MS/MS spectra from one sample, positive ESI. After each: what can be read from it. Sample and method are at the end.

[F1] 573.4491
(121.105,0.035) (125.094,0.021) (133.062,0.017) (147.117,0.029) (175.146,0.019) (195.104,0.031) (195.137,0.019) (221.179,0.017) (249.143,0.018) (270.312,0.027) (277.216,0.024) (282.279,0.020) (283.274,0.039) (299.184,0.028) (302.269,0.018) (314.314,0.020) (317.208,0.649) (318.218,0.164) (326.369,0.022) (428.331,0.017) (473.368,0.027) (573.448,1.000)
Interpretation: Tentative composition C36H61O5+. Retention 562 s.

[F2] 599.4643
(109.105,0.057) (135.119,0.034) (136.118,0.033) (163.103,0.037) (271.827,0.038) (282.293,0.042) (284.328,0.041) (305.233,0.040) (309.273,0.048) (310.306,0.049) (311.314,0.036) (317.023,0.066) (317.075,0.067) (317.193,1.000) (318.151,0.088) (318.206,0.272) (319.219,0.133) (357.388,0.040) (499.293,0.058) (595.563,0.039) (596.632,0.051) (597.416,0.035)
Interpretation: Tentative composition C38H63O5+. This scan alone may not settle the call. Retention 564 s.

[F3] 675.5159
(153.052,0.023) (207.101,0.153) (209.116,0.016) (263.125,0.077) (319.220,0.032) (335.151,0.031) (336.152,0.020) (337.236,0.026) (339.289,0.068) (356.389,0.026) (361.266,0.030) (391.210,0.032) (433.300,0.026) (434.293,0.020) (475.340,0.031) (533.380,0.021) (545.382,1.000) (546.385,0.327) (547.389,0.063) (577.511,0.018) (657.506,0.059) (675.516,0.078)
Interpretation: Tentative composition C39H72NaO7+. Confidence 0.51. Retention 566 s.
Fragment ions: 207.101 C12H15O3+ | 263.125 C13H20NaO4+ | 339.289 C21H39O3+ | 545.382 C31H54NaO6+ | 657.506 C39H70NaO6+ (H2O lost) | 675.516 C39H72NaO7+ (precursor)

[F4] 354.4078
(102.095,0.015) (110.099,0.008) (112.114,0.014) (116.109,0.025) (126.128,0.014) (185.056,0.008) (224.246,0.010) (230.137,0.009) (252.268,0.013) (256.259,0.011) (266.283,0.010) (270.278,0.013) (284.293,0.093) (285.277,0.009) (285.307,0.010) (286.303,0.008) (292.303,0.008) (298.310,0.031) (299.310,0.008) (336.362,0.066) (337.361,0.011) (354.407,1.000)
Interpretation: Tentative composition C24H52N+. This scan alone may not settle the call. Retention 566 s.

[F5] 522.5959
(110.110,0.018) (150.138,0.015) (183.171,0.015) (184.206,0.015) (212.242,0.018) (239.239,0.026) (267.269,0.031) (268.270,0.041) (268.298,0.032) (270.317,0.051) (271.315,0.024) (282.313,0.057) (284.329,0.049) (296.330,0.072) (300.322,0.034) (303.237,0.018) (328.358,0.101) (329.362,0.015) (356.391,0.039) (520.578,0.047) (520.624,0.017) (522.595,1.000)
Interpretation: Tentative composition C36H76N+. Retention 571 s.

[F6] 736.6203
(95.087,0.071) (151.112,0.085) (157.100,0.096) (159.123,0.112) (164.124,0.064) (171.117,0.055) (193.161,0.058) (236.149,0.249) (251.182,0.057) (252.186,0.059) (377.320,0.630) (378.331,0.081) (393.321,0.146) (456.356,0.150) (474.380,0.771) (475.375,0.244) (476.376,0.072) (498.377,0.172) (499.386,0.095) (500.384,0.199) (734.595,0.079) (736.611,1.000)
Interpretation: Small ions: 171.117 C13H15+. Retention 585 s.

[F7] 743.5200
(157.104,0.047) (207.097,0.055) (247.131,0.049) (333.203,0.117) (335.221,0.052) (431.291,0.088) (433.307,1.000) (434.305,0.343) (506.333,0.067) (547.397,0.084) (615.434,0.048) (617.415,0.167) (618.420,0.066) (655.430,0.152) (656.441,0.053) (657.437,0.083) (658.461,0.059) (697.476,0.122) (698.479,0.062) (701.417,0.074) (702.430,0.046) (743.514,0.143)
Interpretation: Formula candidates: C43H71N2O8+ (85% of fragment height). Retention 592 s.

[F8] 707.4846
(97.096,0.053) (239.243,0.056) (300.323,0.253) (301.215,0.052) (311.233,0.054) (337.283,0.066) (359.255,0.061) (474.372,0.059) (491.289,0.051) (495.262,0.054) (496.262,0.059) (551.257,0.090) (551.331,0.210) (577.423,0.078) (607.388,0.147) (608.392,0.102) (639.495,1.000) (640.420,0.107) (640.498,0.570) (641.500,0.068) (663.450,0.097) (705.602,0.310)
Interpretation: Tentative composition C42H68NaO7+. This ion alone may not settle the call. Much of the strong signal is not assigned to this ion. Retention 604 s.

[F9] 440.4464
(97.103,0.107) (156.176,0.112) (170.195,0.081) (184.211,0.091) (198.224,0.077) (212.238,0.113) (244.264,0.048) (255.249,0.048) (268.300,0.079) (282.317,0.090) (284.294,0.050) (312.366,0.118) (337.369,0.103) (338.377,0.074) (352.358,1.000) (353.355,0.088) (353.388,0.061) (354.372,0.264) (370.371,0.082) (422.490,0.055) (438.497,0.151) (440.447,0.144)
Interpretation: Tentative composition C28H58NO2+. Confidence 0.82. Retention 604 s.
Fragment ions: 156.176 C10H22N+ | 212.238 C14H30N+ | 244.264 C15H34NO+ | 268.300 C18H38N+ | 284.294 C18H38NO+ | 338.377 C23H48N+ | 352.358 C23H46NO+ (C5H12O lost) | 354.372 C23H48NO+ (C5H10O lost) | 440.447 C28H58NO2+ (precursor)

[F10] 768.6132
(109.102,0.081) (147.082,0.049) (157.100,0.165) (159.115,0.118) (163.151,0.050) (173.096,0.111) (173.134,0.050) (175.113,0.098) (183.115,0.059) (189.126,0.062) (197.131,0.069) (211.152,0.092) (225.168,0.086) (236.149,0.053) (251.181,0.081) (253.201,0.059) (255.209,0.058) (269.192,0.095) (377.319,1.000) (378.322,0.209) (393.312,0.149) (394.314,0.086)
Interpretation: Tentative composition C48H82NO6+. Confidence 0.82. Retention 608 s.
Fragment ions: 109.102 C8H13+ | 157.100 C12H13+ | 173.096 C12H13O+ | 236.149 C10H22NO5+ | 251.181 C19H23+ | 255.209 C19H27+ | 377.319 C28H41+ | 394.314 C20H44NO6+

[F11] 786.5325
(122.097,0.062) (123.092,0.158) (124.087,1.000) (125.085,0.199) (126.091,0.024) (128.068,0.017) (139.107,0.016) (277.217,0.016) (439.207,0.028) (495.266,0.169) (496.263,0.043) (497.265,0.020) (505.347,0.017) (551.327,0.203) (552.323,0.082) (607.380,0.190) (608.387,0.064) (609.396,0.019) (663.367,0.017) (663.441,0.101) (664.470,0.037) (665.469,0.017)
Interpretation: Small ions: 123.092 C7H11N2+, 122.097 C8H12N+. Retention 613 s.

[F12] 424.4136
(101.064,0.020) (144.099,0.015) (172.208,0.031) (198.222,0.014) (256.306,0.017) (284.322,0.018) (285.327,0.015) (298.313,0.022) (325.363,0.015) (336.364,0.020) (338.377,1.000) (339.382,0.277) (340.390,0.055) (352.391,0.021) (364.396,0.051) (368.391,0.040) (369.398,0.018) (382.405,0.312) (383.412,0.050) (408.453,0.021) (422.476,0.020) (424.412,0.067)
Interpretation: Tentative composition C27H54NO2+. This scan alone may not settle the call. Confidence 0.70. Retention 617 s.
Fragment ions: 338.377 C23H48N+ (C4H6O2 lost) | 382.405 C25H52NO+ (C2H2O lost) | 424.412 C27H54NO2+ (precursor)

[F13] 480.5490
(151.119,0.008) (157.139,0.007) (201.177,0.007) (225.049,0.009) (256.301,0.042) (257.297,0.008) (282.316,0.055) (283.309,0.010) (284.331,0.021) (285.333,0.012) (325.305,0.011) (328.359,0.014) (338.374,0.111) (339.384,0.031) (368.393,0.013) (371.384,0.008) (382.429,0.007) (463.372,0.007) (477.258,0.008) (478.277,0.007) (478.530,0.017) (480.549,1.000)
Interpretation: Tentative composition C33H70N+. Retention 620 s.

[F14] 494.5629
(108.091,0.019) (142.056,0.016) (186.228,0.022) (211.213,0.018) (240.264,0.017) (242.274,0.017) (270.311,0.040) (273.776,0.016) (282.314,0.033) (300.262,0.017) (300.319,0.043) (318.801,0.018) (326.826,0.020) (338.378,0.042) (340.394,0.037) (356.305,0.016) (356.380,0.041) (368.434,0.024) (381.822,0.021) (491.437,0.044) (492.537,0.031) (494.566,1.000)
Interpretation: Tentative composition C34H72N+. This scan alone may not settle the call. Retention 623 s.

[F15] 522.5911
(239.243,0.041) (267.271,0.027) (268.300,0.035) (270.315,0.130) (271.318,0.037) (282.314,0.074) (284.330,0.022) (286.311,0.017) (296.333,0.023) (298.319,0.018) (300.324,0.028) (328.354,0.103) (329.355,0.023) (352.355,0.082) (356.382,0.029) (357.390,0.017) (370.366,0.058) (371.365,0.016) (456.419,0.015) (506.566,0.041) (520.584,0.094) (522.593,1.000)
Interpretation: Not annotated. Retention 627 s.

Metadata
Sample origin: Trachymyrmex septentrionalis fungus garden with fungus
MS platform: maXis
Study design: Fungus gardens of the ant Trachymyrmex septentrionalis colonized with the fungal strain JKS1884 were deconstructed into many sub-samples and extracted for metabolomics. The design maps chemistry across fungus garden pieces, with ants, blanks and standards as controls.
This injection: extract: dichloromethane-methanol 2:1; material: fungus garden; method: C18 reverse phase, ESI positive, maXis Q-TOF; strain: JKS1884
Title: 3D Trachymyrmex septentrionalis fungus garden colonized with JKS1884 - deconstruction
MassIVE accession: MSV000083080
